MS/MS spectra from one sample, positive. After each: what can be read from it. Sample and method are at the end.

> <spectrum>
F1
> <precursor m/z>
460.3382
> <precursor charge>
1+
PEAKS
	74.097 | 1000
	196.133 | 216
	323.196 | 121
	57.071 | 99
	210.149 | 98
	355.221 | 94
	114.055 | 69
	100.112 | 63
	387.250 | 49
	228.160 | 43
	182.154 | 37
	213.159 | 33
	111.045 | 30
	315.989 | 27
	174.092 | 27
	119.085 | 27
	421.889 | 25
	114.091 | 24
C23H46N3O6+; most likely C23H42N2O6 as [M+NH4]+. No structure assigned. A better scan would help confirm this. Estimated probability 0.79. RT = 319 s.
Peak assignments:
- 387.250 C19H35N2O6+
- 228.160 C12H22NO3+
- 210.149 C12H20NO2+
- 196.133 C11H18NO2+
- 114.055 C5H8NO2+
- 100.112 C6H14N+
- 74.097 C4H12N+
- 57.071 C4H9+

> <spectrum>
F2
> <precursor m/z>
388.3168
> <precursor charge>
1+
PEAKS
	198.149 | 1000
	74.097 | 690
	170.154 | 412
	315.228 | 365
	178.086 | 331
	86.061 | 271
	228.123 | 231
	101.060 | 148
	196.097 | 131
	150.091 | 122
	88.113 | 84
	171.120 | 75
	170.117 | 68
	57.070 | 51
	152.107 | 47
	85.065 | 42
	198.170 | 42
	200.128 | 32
Tentative composition C20H42N3O4+. Another ion of the same compound would help confirm this. Estimated probability 0.88. RT = 335 s.
Peak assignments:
- 315.228 C16H31N2O4+
- 198.149 C11H20NO2+
- 196.097 C10H14NO3+
- 178.086 C10H12NO2+
- 170.154 C10H20NO+
- 170.117 C9H16NO2+
- 152.107 C9H14NO+
- 150.091 C9H12NO+
- 101.060 C5H9O2+
- 88.113 C5H14N+
- 86.061 C4H8NO+
- 85.065 C5H9O+
- 74.097 C4H12N+
- 57.070 C4H9+

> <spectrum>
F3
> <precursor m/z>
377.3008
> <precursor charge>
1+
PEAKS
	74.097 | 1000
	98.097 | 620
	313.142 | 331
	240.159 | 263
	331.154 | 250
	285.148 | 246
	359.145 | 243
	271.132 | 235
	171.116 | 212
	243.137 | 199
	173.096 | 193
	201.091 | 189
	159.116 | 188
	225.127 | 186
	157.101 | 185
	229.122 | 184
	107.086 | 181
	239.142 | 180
Small ions: 107.086 C8H11+, 98.097 C6H12N+. RT = 335 s

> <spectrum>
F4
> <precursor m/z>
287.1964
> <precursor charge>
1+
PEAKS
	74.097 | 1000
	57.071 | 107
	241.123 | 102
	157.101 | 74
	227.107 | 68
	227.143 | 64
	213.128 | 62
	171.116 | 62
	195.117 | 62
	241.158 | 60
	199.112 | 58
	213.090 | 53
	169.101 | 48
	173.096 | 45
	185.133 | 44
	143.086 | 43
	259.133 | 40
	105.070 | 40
Small ions: 74.097 C4H12N+. Formula candidates: C14H27N2O4+ (score 0.15, explains 30%). RT = 332 s

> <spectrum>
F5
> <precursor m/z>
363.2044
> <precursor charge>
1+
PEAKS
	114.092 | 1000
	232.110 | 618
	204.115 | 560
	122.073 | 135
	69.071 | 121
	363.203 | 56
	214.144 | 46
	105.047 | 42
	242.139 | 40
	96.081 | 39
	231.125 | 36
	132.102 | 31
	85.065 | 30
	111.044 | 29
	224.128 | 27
Small ions: 114.092 C6H12NO+, 69.071 C5H9+. RT = 328 s

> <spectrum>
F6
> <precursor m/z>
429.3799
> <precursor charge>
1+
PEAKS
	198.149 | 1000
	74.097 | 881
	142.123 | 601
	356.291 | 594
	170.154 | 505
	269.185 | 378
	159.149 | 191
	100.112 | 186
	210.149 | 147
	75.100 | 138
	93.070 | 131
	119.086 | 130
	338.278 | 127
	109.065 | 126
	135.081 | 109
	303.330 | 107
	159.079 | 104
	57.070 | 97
Small ions: 142.123 C8H16NO+, 135.081 C9H11O+, 119.086 C9H11+, 109.065 C7H9O+, 100.112 C6H14N+, 93.070 C7H9+, 74.097 C4H12N+, 57.070 C4H9+. Formula candidates: C23H49N4O3+ (score 0.11, explains 78%). RT = 327 s

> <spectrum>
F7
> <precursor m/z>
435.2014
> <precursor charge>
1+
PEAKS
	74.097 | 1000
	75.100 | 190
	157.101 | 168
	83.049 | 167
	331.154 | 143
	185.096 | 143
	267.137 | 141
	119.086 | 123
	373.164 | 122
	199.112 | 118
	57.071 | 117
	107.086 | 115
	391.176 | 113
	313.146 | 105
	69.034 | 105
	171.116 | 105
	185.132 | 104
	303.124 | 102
Tentative composition C23H31O8+. RT = 333 s

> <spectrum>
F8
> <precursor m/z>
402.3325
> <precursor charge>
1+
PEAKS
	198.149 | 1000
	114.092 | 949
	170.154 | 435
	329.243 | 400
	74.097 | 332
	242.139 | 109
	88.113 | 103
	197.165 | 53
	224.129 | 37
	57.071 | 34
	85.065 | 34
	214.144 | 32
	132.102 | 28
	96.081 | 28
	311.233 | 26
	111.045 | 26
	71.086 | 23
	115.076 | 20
Small ions: 114.092 C6H12NO+, 88.113 C5H14N+, 74.097 C4H12N+. RT = 328 s

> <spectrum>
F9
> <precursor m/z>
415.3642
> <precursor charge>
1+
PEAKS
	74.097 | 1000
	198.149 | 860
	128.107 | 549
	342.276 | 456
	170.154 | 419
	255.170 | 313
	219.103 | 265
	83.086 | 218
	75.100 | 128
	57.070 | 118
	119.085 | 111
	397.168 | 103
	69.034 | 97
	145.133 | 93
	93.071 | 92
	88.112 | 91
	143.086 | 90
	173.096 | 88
Small ions: 170.154 C10H20NO+, 143.086 C11H11+, 128.107 C7H14NO+, 119.085 C9H11+, 93.071 C7H9+, 88.112 C5H14N+, 83.086 C6H11+, 74.097 C4H12N+, 69.034 C4H5O+, 57.070 C4H9+. Formula candidates: C22H47N4O3+ (score 0.12, explains 80%). RT = 321 s

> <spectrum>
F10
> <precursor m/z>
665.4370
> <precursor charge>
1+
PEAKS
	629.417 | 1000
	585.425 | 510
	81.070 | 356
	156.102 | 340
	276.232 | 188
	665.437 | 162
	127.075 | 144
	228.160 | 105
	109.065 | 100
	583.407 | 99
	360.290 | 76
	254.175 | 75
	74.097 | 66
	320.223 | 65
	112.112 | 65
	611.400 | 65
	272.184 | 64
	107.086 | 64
Precursor loses 2 H2O to 629.417. Small ions: 156.102 C8H14NO2+, 127.075 C7H11O2+, 112.112 C7H14N+, 109.065 C7H9O+, 107.086 C8H11+, 81.070 C6H9+, 74.097 C4H12N+. RT = 327 s

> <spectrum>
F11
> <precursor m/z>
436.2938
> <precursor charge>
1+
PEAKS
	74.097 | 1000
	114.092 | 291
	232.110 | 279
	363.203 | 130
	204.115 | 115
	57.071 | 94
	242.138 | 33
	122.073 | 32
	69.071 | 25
Small ions: 114.092 C6H12NO+, 74.097 C4H12N+. RT = 329 s

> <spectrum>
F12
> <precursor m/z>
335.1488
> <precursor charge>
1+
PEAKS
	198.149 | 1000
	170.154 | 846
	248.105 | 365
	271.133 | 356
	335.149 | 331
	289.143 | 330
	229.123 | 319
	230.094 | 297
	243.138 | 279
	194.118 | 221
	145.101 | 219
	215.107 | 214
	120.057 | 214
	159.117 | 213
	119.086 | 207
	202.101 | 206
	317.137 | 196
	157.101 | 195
Tentative composition C18H23O6+. Estimated probability 0.52. RT = 329 s.
Peak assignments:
- 335.149 C18H23O6+ (precursor)
- 271.133 C17H19O3+
- 248.105 C14H16O4+•
- 243.138 C16H19O2+
- 230.094 C14H14O3+•
- 229.123 C15H17O2+
- 215.107 C14H15O2+
- 159.117 C12H15+
- 157.101 C12H13+
- 145.101 C11H13+
- 120.057 C8H8O+•
- 119.086 C9H11+

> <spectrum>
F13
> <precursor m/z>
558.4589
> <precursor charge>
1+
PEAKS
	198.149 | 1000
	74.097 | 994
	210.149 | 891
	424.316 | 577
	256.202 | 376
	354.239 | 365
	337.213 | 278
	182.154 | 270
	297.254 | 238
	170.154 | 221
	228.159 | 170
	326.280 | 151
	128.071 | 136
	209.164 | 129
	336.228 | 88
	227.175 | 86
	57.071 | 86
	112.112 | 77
Small ions: 128.071 C6H10NO2+, 112.112 C7H14N+, 74.097 C4H12N+. RT = 336 s

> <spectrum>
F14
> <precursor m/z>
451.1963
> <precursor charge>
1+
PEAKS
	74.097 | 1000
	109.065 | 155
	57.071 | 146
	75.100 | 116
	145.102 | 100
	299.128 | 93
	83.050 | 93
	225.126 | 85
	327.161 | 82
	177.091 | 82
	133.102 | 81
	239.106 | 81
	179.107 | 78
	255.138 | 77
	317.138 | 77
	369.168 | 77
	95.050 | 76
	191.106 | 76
Tentative composition C23H31O9+. A better scan would help confirm this. Some main peaks are unassigned, so the spectrum may be mixed. RT = 322 s

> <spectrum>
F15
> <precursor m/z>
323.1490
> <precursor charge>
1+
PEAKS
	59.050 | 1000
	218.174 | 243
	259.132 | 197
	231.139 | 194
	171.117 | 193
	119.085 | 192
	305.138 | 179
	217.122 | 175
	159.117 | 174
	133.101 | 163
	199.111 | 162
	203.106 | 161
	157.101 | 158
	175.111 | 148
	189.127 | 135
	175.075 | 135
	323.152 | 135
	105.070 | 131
C17H23O6+; most likely C17H22O6 as [M+H]+. No structure assigned. Estimated probability 0.89. RT = 340 s.
Peak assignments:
- 323.152 C17H23O6+ (precursor)
- 231.139 C15H19O2+
- 217.122 C14H17O2+
- 199.111 C14H15O+
- 189.127 C13H17O+
- 175.111 C12H15O+
- 175.075 C11H11O2+
- 171.117 C13H15+
- 159.117 C12H15+
- 157.101 C12H13+
- 133.101 C10H13+
- 119.085 C9H11+
- 105.070 C8H9+
- 59.050 C3H7O+

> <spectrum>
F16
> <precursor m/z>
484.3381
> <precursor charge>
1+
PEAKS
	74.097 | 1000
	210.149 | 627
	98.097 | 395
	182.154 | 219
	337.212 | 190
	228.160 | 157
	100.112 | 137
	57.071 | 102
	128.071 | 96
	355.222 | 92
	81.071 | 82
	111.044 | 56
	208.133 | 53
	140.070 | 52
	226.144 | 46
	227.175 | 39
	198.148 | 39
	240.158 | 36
Tentative composition C25H46N3O6+. Estimated probability 0.54. RT = 319 s.
Peak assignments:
- 337.212 C18H29N2O4+
- 228.160 C12H22NO3+
- 226.144 C12H20NO3+
- 210.149 C12H20NO2+
- 182.154 C11H20NO+
- 140.070 C7H10NO2+
- 128.071 C6H10NO2+
- 111.044 C6H7O2+
- 100.112 C6H14N+
- 98.097 C6H12N+
- 81.071 C6H9+
- 74.097 C4H12N+
- 57.071 C4H9+

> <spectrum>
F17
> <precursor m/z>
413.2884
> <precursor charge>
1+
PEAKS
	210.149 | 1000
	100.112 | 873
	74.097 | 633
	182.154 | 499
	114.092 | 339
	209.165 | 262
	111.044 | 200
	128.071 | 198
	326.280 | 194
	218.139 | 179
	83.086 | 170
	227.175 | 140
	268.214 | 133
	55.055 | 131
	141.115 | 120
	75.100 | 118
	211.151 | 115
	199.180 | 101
Small ions: 128.071 C6H10NO2+, 114.092 C6H12NO+, 111.044 C6H7O2+, 100.112 C6H14N+, 83.086 C6H11+, 74.097 C4H12N+. RT = 319 s

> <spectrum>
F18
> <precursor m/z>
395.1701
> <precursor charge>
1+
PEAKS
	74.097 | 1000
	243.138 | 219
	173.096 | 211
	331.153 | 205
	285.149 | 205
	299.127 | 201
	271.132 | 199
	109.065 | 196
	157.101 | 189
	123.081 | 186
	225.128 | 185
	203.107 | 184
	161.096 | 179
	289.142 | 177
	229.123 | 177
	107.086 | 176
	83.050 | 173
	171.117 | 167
C20H27O8+; most likely C20H26O8 as [M+H]+. No structure assigned. Estimated probability 0.89. RT = 333 s.
Peak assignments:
- 285.149 C18H21O3+
- 243.138 C16H19O2+
- 229.123 C15H17O2+
- 225.128 C16H17O+
- 203.107 C13H15O2+
- 173.096 C12H13O+
- 171.117 C13H15+
- 161.096 C11H13O+
- 157.101 C12H13+
- 123.081 C8H11O+
- 109.065 C7H9O+
- 107.086 C8H11+
- 83.050 C5H7O+

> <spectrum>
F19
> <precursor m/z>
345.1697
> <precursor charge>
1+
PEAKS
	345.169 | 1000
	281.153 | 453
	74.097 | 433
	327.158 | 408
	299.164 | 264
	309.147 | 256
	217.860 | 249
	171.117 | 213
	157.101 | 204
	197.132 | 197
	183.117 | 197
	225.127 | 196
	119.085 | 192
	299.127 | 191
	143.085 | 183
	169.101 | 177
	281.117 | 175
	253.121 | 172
Composition C20H25O5+; not identified further. Estimated probability 1.00. RT = 324 s.
Peak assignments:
- 345.169 C20H25O5+ (precursor)
- 281.117 C18H17O3+
- 183.117 C14H15+
- 171.117 C13H15+
- 169.101 C13H13+
- 157.101 C12H13+
- 143.085 C11H11+
- 119.085 C9H11+

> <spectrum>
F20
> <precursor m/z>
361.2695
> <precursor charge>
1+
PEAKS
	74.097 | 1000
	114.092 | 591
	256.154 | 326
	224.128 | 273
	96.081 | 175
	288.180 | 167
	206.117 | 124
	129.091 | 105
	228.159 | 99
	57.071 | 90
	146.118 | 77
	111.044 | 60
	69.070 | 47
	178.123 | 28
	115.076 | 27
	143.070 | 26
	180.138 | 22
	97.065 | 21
Tentative composition C18H37N2O5+. Another ion of the same compound would help confirm this. Estimated probability 0.63. RT = 326 s.
Peak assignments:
- 228.159 C12H22NO3+
- 146.118 C7H16NO2+
- 129.091 C7H13O2+
- 114.092 C6H12NO+
- 111.044 C6H7O2+
- 96.081 C6H10N+
- 74.097 C4H12N+
- 69.070 C5H9+
- 57.071 C4H9+

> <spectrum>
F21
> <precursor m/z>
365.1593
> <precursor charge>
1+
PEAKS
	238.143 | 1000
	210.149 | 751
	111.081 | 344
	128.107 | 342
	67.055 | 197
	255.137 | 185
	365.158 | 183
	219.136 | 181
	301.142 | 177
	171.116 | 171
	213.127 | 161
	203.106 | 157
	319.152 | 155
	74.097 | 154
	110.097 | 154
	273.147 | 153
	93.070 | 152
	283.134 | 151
Tentative composition C19H25O7+. A better scan would help confirm this. RT = 337 s

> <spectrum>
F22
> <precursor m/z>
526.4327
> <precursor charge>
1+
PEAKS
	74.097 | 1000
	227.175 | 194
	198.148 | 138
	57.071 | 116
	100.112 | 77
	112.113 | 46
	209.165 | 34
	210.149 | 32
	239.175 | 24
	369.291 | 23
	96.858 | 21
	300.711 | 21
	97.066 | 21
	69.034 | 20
Small ions: 100.112 C6H14N+, 74.097 C4H12N+. Formula candidates: C31H57N3NaO2+ (score 0.25, explains 48%). RT = 337 s

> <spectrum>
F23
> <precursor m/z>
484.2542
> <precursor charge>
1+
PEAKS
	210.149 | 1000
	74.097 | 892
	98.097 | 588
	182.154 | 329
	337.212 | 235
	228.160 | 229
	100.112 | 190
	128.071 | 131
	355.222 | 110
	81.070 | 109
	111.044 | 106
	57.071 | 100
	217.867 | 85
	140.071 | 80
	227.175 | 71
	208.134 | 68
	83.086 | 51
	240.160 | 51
Tentative composition C24H38NO9+. This spectrum alone may not be enough to confirm it. Estimated probability 0.68. RT = 318 s.
Peak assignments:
- 240.160 C13H22NO3+
- 228.160 C12H22NO3+
- 210.149 C12H20NO2+
- 208.134 C12H18NO2+
- 182.154 C11H20NO+
- 111.044 C6H7O2+
- 83.086 C6H11+
- 81.070 C6H9+
- 57.071 C4H9+

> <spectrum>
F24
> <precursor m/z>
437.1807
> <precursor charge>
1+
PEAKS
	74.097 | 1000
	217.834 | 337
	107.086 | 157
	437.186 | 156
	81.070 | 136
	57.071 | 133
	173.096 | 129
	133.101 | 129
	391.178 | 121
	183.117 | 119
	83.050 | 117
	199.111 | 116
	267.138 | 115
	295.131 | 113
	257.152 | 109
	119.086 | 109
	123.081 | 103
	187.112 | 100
Tentative composition C22H29O9+. RT = 340 s

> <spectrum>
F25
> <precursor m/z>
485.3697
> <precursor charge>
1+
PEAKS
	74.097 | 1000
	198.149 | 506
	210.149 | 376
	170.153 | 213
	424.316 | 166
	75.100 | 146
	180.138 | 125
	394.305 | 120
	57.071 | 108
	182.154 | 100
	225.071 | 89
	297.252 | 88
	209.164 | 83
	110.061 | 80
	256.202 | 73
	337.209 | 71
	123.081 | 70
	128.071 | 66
Small ions: 128.071 C6H10NO2+, 123.081 C8H11O+, 110.061 C6H8NO+, 74.097 C4H12N+. Formula candidates: C25H49N4O5+ (score 0.10, explains 70%). RT = 337 s

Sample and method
Source given for the study: environmental samples
Acquired on: Q Exactive
Setting: shipboard incubation experiment
Method: LC-MS/MS positive mode, Q Exactive
Material: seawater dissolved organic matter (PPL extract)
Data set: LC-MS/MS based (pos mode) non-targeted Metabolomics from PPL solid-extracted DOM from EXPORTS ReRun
